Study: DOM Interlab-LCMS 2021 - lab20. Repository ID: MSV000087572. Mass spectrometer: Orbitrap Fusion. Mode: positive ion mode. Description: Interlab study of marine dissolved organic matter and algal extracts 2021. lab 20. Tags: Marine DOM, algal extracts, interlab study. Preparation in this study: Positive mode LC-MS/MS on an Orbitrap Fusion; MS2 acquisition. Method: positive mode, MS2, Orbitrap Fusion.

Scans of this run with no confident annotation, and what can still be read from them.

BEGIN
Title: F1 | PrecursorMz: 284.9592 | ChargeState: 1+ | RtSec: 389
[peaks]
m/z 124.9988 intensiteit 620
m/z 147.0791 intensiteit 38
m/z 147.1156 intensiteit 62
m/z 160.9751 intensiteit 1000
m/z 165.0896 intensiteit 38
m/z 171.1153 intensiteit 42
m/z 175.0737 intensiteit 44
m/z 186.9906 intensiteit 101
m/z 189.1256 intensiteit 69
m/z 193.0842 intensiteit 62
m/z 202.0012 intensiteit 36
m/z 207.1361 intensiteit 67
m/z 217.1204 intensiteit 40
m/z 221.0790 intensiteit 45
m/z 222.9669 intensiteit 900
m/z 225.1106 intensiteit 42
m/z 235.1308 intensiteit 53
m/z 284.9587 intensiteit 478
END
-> Ion C6H13Cl3O4P+, likely [M+H]+ of C6H12Cl3O4P; structure open. Confidence 0.78.

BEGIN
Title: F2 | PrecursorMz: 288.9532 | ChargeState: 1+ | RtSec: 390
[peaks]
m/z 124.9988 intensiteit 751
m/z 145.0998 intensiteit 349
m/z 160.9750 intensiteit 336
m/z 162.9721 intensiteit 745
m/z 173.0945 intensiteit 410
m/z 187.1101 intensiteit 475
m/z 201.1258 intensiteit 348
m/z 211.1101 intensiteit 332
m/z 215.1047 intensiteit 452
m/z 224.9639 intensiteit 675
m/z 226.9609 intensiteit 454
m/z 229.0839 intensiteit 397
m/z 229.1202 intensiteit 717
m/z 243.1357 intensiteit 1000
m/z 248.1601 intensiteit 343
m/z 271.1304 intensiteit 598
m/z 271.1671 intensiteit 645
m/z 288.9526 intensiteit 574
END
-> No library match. Formula: undetermined.

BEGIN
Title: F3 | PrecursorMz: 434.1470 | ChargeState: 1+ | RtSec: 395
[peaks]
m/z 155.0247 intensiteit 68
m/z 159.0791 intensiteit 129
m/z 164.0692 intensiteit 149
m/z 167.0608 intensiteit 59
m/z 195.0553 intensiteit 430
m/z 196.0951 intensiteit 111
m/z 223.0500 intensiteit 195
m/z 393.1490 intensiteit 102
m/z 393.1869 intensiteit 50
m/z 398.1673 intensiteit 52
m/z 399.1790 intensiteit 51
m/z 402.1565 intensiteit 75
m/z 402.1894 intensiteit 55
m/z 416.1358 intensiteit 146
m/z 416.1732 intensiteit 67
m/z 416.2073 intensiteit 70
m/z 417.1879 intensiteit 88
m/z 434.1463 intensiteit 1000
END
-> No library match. Formula: undetermined. Neutral losses: H2O to 416.1358.

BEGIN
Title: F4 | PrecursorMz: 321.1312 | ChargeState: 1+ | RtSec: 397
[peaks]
m/z 173.0947 intensiteit 220 "C12H13O+"
m/z 187.1102 intensiteit 222 "C13H15O+"
m/z 201.0892 intensiteit 218 "C13H13O2+"
m/z 215.1049 intensiteit 239 "C14H15O2+"
m/z 215.1410 intensiteit 224 "C15H19O+"
m/z 217.0476 intensiteit 834 "C12H9O4+"
m/z 229.1204 intensiteit 216 "C15H17O2+ (C2H4O4 lost)"
m/z 243.0994 intensiteit 282 "C15H15O3+ (C2H6O3 lost)"
m/z 243.1356 intensiteit 363 "C16H19O2+ (CH2O4 lost)"
m/z 257.1022 intensiteit 212
m/z 257.1513 intensiteit 290
m/z 261.1097 intensiteit 256 "C15H17O4+ (C2H4O2 lost)"
m/z 261.1459 intensiteit 361
m/z 275.1618 intensiteit 295
m/z 289.1038 intensiteit 577 "C16H17O5+ (CH4O lost)"
m/z 289.1409 intensiteit 226
m/z 303.1564 intensiteit 460
m/z 321.1307 intensiteit 1000 "precursor"
END
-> Ion C17H21O6+, likely [M+H]+ of C17H20O6; structure open. Confidence 0.88.

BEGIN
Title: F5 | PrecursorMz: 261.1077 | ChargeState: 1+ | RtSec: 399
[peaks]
m/z 129.0901 intensiteit 43 "C7H13O2+"
m/z 131.0842 intensiteit 51 "C10H11+"
m/z 143.0690 intensiteit 83 "C7H11O3+"
m/z 145.0999 intensiteit 64 "C11H13+"
m/z 159.0789 intensiteit 70 "C11H11O+"
m/z 159.1154 intensiteit 65 "C12H15+"
m/z 173.0946 intensiteit 73 "C12H13O+ (CH5NaO3 lost)"
m/z 173.1309 intensiteit 56
m/z 187.0739 intensiteit 49 "C12H11O2+ (CH7NaO2 lost)"
m/z 187.1101 intensiteit 69 "C13H15O+ (H3NaO3 lost)"
m/z 201.0534 intensiteit 42
m/z 201.0893 intensiteit 130 "C13H13O2+ (H5NaO2 lost)"
m/z 201.1256 intensiteit 99
m/z 215.1045 intensiteit 59
m/z 215.1411 intensiteit 72
m/z 243.0991 intensiteit 50
m/z 243.1355 intensiteit 79
m/z 261.1076 intensiteit 1000 "precursor"
END
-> Ion formula probably C13H18NaO4+. Confidence 0.60.

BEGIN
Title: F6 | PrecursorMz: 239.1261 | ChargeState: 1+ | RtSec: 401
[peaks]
m/z 121.1002 intensiteit 470 "C9H13+"
m/z 123.0430 intensiteit 222 "C7H7O2+"
m/z 123.0794 intensiteit 596 "C8H11O+"
m/z 133.1001 intensiteit 557 "C10H13+"
m/z 135.0793 intensiteit 545 "C9H11O+"
m/z 135.1157 intensiteit 461 "C10H15+"
m/z 137.0949 intensiteit 226 "C9H13O+"
m/z 145.0999 intensiteit 282 "C11H13+ (C2H6O4 lost)"
m/z 161.0947 intensiteit 525 "C11H13O+ (C2H6O3 lost)"
m/z 163.0740 intensiteit 837 "C10H11O2+ (C3H8O2 lost)"
m/z 163.1103 intensiteit 885 "C11H15O+ (C2H4O3 lost)"
m/z 165.0896 intensiteit 206 "C10H13O2+ (C3H6O2 lost)"
m/z 175.1466 intensiteit 537
m/z 179.1051 intensiteit 526 "C11H15O2+ (C2H4O2 lost)"
m/z 207.0998 intensiteit 445 "C12H15O3+ (CH4O lost)"
m/z 211.1674 intensiteit 1000
m/z 221.1516 intensiteit 286
m/z 239.1253 intensiteit 420 "precursor"
END
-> Ion C13H19O4+, likely [M+H]+ of C13H18O4; structure open. Confidence 0.82.

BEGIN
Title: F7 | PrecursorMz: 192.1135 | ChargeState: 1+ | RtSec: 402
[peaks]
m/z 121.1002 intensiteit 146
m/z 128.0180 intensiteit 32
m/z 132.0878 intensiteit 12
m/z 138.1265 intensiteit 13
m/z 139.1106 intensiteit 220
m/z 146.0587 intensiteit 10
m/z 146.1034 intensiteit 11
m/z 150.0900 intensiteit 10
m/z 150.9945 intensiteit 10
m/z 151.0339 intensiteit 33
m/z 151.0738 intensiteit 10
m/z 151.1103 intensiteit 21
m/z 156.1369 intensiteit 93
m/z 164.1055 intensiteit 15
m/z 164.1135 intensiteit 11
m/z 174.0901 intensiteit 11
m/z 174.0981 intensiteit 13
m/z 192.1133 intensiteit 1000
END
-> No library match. Formula: undetermined. Neutral losses: HCl to 156.1369. Fragments with one fitting formula: 164.1055 C10H14NO+, 156.1369 C9H18NO+, 151.1103 C10H15O+, 139.1106 C9H15O+, 121.1002 C9H13+.

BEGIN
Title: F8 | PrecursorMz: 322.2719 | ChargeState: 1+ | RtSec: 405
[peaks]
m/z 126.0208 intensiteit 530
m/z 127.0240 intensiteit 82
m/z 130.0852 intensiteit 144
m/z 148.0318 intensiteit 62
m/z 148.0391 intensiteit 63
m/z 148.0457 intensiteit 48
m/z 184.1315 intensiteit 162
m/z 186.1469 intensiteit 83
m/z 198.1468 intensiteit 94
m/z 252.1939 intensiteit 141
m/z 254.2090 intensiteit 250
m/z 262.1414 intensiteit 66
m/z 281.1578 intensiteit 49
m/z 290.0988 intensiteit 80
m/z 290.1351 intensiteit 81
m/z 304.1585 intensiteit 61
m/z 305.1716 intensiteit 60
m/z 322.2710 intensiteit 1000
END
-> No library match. Formula: undetermined. Neutral losses: C5H8 to 254.2090. Fragments with one fitting formula: 130.0852 C6H12NO2+.

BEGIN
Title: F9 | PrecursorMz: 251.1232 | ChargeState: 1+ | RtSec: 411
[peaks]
m/z 123.0795 intensiteit 40 "C8H11O+"
m/z 131.0843 intensiteit 62 "C10H11+"
m/z 135.0792 intensiteit 50 "C9H11O+"
m/z 145.0999 intensiteit 95 "C11H13+"
m/z 149.0947 intensiteit 71 "C10H13O+"
m/z 159.1153 intensiteit 48 "C12H15+ (H5NaO4 lost)"
m/z 163.0739 intensiteit 51 "C10H11O2+ (C2H9NaO2 lost)"
m/z 163.1103 intensiteit 63 "C11H15O+ (CH5NaO3 lost)"
m/z 173.0946 intensiteit 69 "C12H13O+ (H7NaO3 lost)"
m/z 177.0894 intensiteit 84 "C11H13O2+ (CH7NaO2 lost)"
m/z 191.0686 intensiteit 76
m/z 191.1049 intensiteit 202 "C12H15O2+ (H5NaO2 lost)"
m/z 191.1412 intensiteit 46
m/z 205.1207 intensiteit 86
m/z 219.0999 intensiteit 73
m/z 233.1152 intensiteit 80
m/z 233.1516 intensiteit 74
m/z 251.1233 intensiteit 1000 "precursor"
END
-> Ion C12H20NaO4+, likely [M+Na]+ of C12H20O4; structure open. This ion alone may not settle the call. Confidence 0.79.

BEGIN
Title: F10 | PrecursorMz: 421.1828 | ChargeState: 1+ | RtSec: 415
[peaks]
m/z 283.1310 intensiteit 82 "C18H19O3+"
m/z 293.1699 intensiteit 169
m/z 301.1405 intensiteit 88 "C18H21O4+"
m/z 311.1252 intensiteit 83 "C19H19O4+"
m/z 315.1561 intensiteit 83 "C19H23O4+"
m/z 325.1408 intensiteit 107 "C20H21O4+ (C2H8O4 lost)"
m/z 329.1356 intensiteit 91 "C19H21O5+ (C3H8O3 lost)"
m/z 329.1717 intensiteit 76 "C20H25O4+ (C2H4O4 lost)"
m/z 343.1508 intensiteit 151 "C20H23O5+ (C2H6O3 lost)"
m/z 343.1877 intensiteit 82 "C21H27O4+ (CH2O4 lost)"
m/z 361.1605 intensiteit 97 "C20H25O6+ (C2H4O2 lost)"
m/z 371.1454 intensiteit 110 "C21H23O6+ (CH6O2 lost)"
m/z 371.1823 intensiteit 87
m/z 375.1760 intensiteit 91 "C21H27O6+ (CH2O2 lost)"
m/z 389.1562 intensiteit 155 "C21H25O7+ (CH4O lost)"
m/z 403.1718 intensiteit 169 "C22H27O7+ (H2O lost)"
m/z 403.2079 intensiteit 128
m/z 421.1805 intensiteit 1000 "precursor"
END
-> Ion C22H29O8+, likely [M+H]+ of C22H28O8; structure open. Confidence 0.85.

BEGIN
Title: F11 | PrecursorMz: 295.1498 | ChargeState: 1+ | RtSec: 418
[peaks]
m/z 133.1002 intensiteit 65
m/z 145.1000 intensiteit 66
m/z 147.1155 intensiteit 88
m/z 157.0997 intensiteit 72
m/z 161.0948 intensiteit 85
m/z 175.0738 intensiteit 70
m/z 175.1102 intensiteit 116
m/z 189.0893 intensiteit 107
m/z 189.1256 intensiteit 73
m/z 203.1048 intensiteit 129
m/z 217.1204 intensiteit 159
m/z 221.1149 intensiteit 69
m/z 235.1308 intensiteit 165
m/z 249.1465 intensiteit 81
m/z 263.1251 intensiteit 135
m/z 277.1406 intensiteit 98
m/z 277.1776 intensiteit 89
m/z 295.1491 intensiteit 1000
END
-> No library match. Formula: undetermined. Fragments with one fitting formula: 157.0997 C12H13+, 145.1000 C11H13+, 133.1002 C10H13+.

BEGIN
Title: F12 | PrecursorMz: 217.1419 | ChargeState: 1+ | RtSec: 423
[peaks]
m/z 121.1002 intensiteit 685 "C9H13+ (C2H8O4 lost)"
m/z 129.0687 intensiteit 27
m/z 131.0844 intensiteit 134 "C10H11+ (CH10O4 lost)"
m/z 139.1106 intensiteit 1000 "C9H15O+ (C2H6O3 lost)"
m/z 143.0842 intensiteit 40
m/z 149.0948 intensiteit 180 "C10H13O+ (CH8O3 lost)"
m/z 157.0999 intensiteit 61
m/z 167.1053 intensiteit 45 "C10H15O2+ (CH6O2 lost)"
m/z 171.1152 intensiteit 53
m/z 171.1365 intensiteit 68 "C10H19O2+ (CH2O2 lost)"
m/z 175.1102 intensiteit 28
m/z 185.1154 intensiteit 29
m/z 189.0894 intensiteit 26
m/z 189.1257 intensiteit 27
m/z 199.0739 intensiteit 28
m/z 199.1101 intensiteit 39
m/z 203.1260 intensiteit 46 "C10H19O4+ (CH2 lost)"
m/z 217.1414 intensiteit 393 "precursor"
END
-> [M+H]+ of C11H20O4; best candidate, uncertain: 10-Methoxy-10-oxodecanoic acid, COC(=O)CCCCCCCCC(=O)O. Confidence 0.56.
Chance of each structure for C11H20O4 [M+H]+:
- 10-Methoxy-10-oxodecanoic acid, COC(=O)CCCCCCCCC(=O)O, p=0.56
- Undecanedioic acid, O=C(O)CCCCCCCCCC(=O)O, p=0.05
- none of these, p=0.39

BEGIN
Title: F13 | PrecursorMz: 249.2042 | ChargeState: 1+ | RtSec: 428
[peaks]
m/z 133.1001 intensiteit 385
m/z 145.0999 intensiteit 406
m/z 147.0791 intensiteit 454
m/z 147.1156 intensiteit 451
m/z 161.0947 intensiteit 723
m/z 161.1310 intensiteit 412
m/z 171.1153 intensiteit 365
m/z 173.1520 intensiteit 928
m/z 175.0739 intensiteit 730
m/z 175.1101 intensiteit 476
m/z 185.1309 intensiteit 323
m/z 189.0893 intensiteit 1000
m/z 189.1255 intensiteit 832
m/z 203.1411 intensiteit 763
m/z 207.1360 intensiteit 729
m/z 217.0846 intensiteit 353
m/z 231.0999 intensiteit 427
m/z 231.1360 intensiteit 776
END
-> Ion formula probably C13H29O4+. This spectrum alone may not be enough to confirm it. Some main peaks are unassigned, so the spectrum may be mixed.

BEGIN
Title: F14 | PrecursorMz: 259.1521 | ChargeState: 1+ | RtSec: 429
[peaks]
m/z 121.1002 intensiteit 115 "C9H13+"
m/z 131.0844 intensiteit 86 "C10H11+"
m/z 133.1000 intensiteit 53 "C10H13+"
m/z 139.1105 intensiteit 192 "C9H15O+"
m/z 149.0947 intensiteit 245 "C10H13O+"
m/z 167.1051 intensiteit 1000 "C10H15O2+ (C3H8O3 lost)"
m/z 173.1311 intensiteit 25
m/z 177.0894 intensiteit 76 "C11H13O2+ (C2H10O3 lost)"
m/z 181.1206 intensiteit 44 "C11H17O2+ (C2H6O3 lost)"
m/z 185.1155 intensiteit 25
m/z 195.0997 intensiteit 211 "C11H15O3+ (C2H8O2 lost)"
m/z 199.1099 intensiteit 21
m/z 209.1519 intensiteit 25
m/z 213.1102 intensiteit 246 "C11H17O4+ (C2H6O lost)"
m/z 227.1257 intensiteit 39
m/z 241.1202 intensiteit 29
END
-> [M+H]+ of C13H22O5; a weak lead is dimethyl 4-oxoundecanedioate, COC(=O)CCCCCCC(=O)CCC(=O)OC or something close to it. Confidence 0.50.
Chance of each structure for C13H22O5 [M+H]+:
- dimethyl 4-oxoundecanedioate, COC(=O)CCCCCCC(=O)CCC(=O)OC, p=0.14
- none of these, p=0.86

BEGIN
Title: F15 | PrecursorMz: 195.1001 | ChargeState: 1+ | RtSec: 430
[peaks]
m/z 121.0637 intensiteit 73 "C8H9O+ (C3H6O2 lost)"
m/z 121.1001 intensiteit 270 "C9H13+ (C2H2O3 lost)"
m/z 129.0535 intensiteit 61 "C6H9O3+ (C5H6 lost)"
m/z 131.0844 intensiteit 177 "C10H11+ (CH2O2 + H2O lost)"
m/z 135.0792 intensiteit 175 "C9H11O+ (C2H4O2 lost)"
m/z 135.1156 intensiteit 130
m/z 138.0649 intensiteit 1000
m/z 139.1105 intensiteit 335 "C9H15O+ (C2O2 lost)"
m/z 149.0947 intensiteit 317 "C10H13O+ (CH2O2 lost)"
m/z 152.0608 intensiteit 82
m/z 154.0684 intensiteit 54
m/z 163.0737 intensiteit 70 "C10H11O2+ (CH4O lost)"
m/z 165.0683 intensiteit 116
m/z 167.0839 intensiteit 128
m/z 167.1051 intensiteit 465 "C10H15O2+ (CO lost)"
m/z 177.0894 intensiteit 213 "C11H13O2+ (H2O lost)"
m/z 177.1256 intensiteit 68
m/z 195.0997 intensiteit 443 "precursor"
END
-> Ion C11H15O3+, likely [M+H]+ of C11H14O3; structure open. Confidence 0.85.

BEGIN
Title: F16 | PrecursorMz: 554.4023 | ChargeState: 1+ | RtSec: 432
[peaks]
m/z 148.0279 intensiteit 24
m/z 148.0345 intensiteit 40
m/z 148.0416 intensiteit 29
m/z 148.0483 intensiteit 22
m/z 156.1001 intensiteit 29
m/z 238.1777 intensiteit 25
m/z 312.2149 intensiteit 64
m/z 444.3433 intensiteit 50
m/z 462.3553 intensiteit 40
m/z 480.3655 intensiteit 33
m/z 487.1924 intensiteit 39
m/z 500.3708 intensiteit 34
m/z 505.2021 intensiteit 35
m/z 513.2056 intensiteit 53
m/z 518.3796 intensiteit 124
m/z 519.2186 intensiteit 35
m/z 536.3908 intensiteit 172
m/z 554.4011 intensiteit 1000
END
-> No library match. Formula: undetermined. Neutral losses: H2O to 536.3908, 2 H2O to 518.3796, 3 H2O to 500.3708. Fragments with one fitting formula: 156.1001 C8H14NO2+.

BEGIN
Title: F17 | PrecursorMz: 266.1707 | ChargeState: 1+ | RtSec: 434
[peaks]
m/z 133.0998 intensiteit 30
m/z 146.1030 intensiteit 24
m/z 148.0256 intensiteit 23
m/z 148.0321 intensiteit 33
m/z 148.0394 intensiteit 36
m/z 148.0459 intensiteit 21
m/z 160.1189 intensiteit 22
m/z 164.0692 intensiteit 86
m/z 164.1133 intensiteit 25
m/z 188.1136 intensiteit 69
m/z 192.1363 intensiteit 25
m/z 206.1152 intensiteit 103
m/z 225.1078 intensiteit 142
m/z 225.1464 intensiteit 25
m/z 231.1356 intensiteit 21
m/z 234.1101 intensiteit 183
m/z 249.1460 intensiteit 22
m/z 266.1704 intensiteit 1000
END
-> Composition C13H25NNaO3+; not identified further. This ion alone may not settle the call.

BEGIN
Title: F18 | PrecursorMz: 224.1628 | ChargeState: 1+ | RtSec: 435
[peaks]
m/z 131.9731 intensiteit 78
m/z 132.9577 intensiteit 69
m/z 136.0381 intensiteit 77
m/z 136.0746 intensiteit 81 "C8H10NO+ (C5H12O lost)"
m/z 141.9574 intensiteit 99
m/z 150.0253 intensiteit 103
m/z 150.0899 intensiteit 80 "C9H12NO+ (C4H10O lost)"
m/z 154.9888 intensiteit 132
m/z 155.9733 intensiteit 144
m/z 163.0977 intensiteit 92 "C10H13NO+•"
m/z 164.1056 intensiteit 440 "C10H14NO+ (C3H8O lost)"
m/z 177.9548 intensiteit 104
m/z 178.1211 intensiteit 92 "C11H16NO+ (C2H6O lost)"
m/z 178.9891 intensiteit 81
m/z 182.9836 intensiteit 115
m/z 200.9706 intensiteit 112
m/z 206.1520 intensiteit 917 "C13H20NO+ (H2O lost)"
m/z 224.1624 intensiteit 1000 "precursor"
END
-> Ion C13H22NO2+, likely [M+H]+ of C13H21NO2; structure open. Confidence 0.82.

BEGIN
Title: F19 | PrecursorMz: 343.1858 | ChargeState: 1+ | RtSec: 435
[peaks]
m/z 124.9988 intensiteit 182 "C2H6O4P+"
m/z 142.1215 intensiteit 52
m/z 143.0092 intensiteit 591 "C2H8O5P+"
m/z 169.0245 intensiteit 47 "C4H10O5P+"
m/z 187.0349 intensiteit 73 "C4H12O6P+"
m/z 199.0712 intensiteit 269 "C6H16O5P+"
m/z 225.0867 intensiteit 33
m/z 233.1166 intensiteit 28
m/z 243.0971 intensiteit 1000 "C8H20O6P+"
m/z 255.1353 intensiteit 26
m/z 256.0735 intensiteit 26
m/z 283.1303 intensiteit 44
m/z 283.1676 intensiteit 36
m/z 297.1463 intensiteit 30
m/z 299.1597 intensiteit 46 "C12H28O6P+ (C2H4O lost)"
m/z 325.1408 intensiteit 30
m/z 325.1785 intensiteit 33
m/z 343.1861 intensiteit 316 "precursor"
END
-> [M+H]+ of C14H31O7P; a weak lead is bis(2-butoxyethyl) 2-hydroxyethyl phosphate, CCCCOCCOP(=O)(OCCO)OCCOCCCC or something close to it. Confidence 0.51.
Chance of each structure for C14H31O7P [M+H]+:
- bis(2-butoxyethyl) 2-hydroxyethyl phosphate, CCCCOCCOP(=O)(OCCO)OCCOCCCC, p=0.16
- none of these, p=0.84

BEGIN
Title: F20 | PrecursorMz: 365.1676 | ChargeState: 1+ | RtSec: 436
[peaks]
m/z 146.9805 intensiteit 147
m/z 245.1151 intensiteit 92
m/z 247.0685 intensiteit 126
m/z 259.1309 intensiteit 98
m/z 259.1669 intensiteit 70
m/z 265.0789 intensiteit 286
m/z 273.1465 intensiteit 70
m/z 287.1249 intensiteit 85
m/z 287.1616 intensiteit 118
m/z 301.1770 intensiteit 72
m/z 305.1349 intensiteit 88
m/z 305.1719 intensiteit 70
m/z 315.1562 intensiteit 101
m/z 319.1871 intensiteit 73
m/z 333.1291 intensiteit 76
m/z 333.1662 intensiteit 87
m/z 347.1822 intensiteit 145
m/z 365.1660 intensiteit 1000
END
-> Composition C14H31NaO7P+; not identified further. This ion alone may not settle the call.

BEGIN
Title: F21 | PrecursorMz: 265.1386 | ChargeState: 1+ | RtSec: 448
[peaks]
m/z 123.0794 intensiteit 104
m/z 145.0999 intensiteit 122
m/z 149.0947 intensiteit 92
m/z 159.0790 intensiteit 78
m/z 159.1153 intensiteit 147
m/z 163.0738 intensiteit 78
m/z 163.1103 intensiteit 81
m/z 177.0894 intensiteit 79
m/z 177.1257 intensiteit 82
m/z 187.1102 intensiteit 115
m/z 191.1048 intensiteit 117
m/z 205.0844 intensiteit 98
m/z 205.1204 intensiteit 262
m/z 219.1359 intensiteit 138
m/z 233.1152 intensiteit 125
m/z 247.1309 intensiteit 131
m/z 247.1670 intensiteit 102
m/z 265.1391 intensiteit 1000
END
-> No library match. Formula: undetermined. Fragments with one fitting formula: 123.0794 C8H11O+.

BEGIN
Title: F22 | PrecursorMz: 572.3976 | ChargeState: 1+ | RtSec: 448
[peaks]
m/z 131.0691 intensiteit 1000 "C6H11O3+"
m/z 175.1314 intensiteit 66 "C9H19O3+"
m/z 189.1104 intensiteit 111 "C9H17O4+"
m/z 207.1206 intensiteit 22
m/z 233.1724 intensiteit 24
m/z 247.1517 intensiteit 86 "C12H23O5+"
m/z 251.1829 intensiteit 30
m/z 305.1931 intensiteit 51 "C15H29O6+"
m/z 531.1803 intensiteit 21
m/z 531.2165 intensiteit 22
m/z 555.3694 intensiteit 164 "C27H55O11+ (NH3 lost)"
m/z 572.3980 intensiteit 81 "precursor"
END
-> Ion C27H58NO11+, likely [M+NH4]+ of C27H54O11; structure open. Confidence 0.78.
Chance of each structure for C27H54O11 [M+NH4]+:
- CC(O)COC(C)COC(C)COC(C)COC(C)COC(C)COC(C)COC(C)COC(C)C(=O)O (in silico), p=0.11
- CC(O)COC(C)COC(C)COC(C)COC(C)COC(C)COC(C)COC(C)COCCC(=O)O, p=0.05
- CC(O)COC(C)COC(C)COC(C)C(=O)OC(C)COC(C)COC(C)COC(C)COC(C)CO, p=0.03
- none of these, p=0.81

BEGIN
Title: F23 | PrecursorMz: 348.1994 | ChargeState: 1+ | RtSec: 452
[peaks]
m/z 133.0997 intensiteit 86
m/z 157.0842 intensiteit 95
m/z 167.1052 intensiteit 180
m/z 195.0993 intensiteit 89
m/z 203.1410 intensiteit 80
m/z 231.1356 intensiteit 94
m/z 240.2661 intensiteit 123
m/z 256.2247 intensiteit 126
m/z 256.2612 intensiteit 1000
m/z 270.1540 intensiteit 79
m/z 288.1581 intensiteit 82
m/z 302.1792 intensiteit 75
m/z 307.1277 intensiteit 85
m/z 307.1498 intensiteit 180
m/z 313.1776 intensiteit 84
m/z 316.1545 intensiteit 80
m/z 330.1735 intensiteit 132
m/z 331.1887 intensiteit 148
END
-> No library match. Formula: undetermined. Fragments with one fitting formula: 167.1052 C10H15O2+, 157.0842 C8H13O3+, 133.0997 C10H13+.

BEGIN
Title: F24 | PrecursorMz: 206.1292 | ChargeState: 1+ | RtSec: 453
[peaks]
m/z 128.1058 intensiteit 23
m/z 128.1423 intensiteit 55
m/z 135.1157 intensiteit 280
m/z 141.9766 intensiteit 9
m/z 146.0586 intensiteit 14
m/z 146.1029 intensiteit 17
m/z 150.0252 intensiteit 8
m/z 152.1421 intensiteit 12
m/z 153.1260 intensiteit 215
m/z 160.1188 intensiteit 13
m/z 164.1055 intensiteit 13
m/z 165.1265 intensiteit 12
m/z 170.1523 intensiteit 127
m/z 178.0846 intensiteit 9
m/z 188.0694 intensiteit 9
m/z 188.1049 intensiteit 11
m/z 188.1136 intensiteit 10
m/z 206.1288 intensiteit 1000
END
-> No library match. Formula: undetermined. Neutral losses: HCl to 170.1523. Fragments with one fitting formula: 170.1523 C10H20NO+, 153.1260 C10H17O+, 135.1157 C10H15+, 128.1423 C8H18N+, 128.1058 C7H14NO+.

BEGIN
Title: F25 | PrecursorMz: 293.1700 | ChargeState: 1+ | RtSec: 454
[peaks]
m/z 145.1000 intensiteit 61 "C11H13+"
m/z 159.1154 intensiteit 57 "C12H15+"
m/z 173.0947 intensiteit 78 "C12H13O+"
m/z 173.1310 intensiteit 52 "C13H17+"
m/z 187.1102 intensiteit 65 "C13H15O+"
m/z 191.1050 intensiteit 47 "C12H15O2+"
m/z 201.1258 intensiteit 46 "C14H17O+ (CH9NaO3 lost)"
m/z 205.1206 intensiteit 48 "C13H17O2+ (C2H9NaO2 lost)"
m/z 215.1051 intensiteit 62
m/z 215.1411 intensiteit 55 "C15H19O+ (H7NaO3 lost)"
m/z 219.0996 intensiteit 47
m/z 219.1359 intensiteit 74 "C14H19O2+ (CH7NaO2 lost)"
m/z 233.1153 intensiteit 91
m/z 233.1514 intensiteit 70 "C15H21O2+ (H5NaO2 lost)"
m/z 261.1101 intensiteit 45
m/z 261.1463 intensiteit 206
m/z 275.1617 intensiteit 81
m/z 293.1700 intensiteit 1000 "precursor"
END
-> Ion formula probably C15H26NaO4+. This spectrum alone may not be enough to confirm it. Confidence 0.56.
